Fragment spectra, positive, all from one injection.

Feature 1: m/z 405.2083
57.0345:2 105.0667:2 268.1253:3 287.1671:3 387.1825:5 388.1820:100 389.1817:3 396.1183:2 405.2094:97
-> Ion formula probably C22H30NO6+. What was isolated is the M+1 isotope of that ion. Observed at 13.3 min.

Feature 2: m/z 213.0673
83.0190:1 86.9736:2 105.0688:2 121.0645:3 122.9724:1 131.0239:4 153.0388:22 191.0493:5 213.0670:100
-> Formula: undetermined. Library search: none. Observed at 13.3 min.

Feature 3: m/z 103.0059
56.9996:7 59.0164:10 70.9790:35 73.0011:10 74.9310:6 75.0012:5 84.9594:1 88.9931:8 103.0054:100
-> Reads as inorganic or metal-containing ion. Observed at 13.4 min.

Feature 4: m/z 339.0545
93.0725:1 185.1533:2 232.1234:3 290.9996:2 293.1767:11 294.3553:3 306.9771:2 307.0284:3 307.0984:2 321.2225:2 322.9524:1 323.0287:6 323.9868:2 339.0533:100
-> Losses from the precursor: CH4O to 307.0284. Formula: undetermined. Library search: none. Observed at 13.6 min.

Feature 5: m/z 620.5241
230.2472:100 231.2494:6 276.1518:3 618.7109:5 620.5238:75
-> Tentative formulas, best first: C38H70NO5+ 0.47. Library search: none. Observed at 13.9 min.

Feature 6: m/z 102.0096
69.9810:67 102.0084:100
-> Reads as inorganic or metal-containing ion. A better scan would help confirm this. Observed at 14.0 min.

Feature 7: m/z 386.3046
105.0697:3[C8H9+] 135.0805:10[C9H11O+] 139.0690:1 191.1422:9[C13H19O+] 192.1446:2 256.0980:2 257.1538:36[C17H21O2+] 257.7179:2 313.2144:16[C21H29O2+ (loss of C4H11N)] 354.1673:3 354.9797:4 355.1011:2 355.3183:1 386.3024:100[C25H40NO2+ precursor]
-> Tentatively 2,2'-Methylenebis(6-tert-butyl-4-ethylphenol), CCc1cc(Cc2cc(CC)cc(C(C)(C)C)c2O)c(O)c(C(C)(C)C)c1 or a related isomer (C25H36O2, [M+NH4]+). Likely class: Benzene and substituted derivatives. Observed at 14.0 min.
Chance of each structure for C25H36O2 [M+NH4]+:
- 0.30 2,2'-Methylenebis(6-tert-butyl-4-ethylphenol), CCc1cc(Cc2cc(CC)cc(C(C)(C)C)c2O)c(O)c(C(C)(C)C)c1
- 0.17 Cc1cc(C(C)(C)C)c(O)c(C)c1Cc1c(C)cc(C(C)(C)C)c(O)c1C
- 0.53 none of these

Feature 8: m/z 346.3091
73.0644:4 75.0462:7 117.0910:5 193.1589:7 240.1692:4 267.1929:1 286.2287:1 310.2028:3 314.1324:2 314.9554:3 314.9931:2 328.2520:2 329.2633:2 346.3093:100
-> Ion formula probably C23H40NO+. A better scan would help confirm this. Observed at 14.2 min.

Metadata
Source: Mus musculus
Mass spectrometer: 6545 Q-TOF LC/MS
Sample metadata: health: ARDS; extract: chloroform-methanol-water (1:3:1); latitude and longitude as deposited: 40.00 N, 83.02 W; material: bronchoalveolar lavage fluid; treatment: ARDS, engineered EVs (IL10)
Title: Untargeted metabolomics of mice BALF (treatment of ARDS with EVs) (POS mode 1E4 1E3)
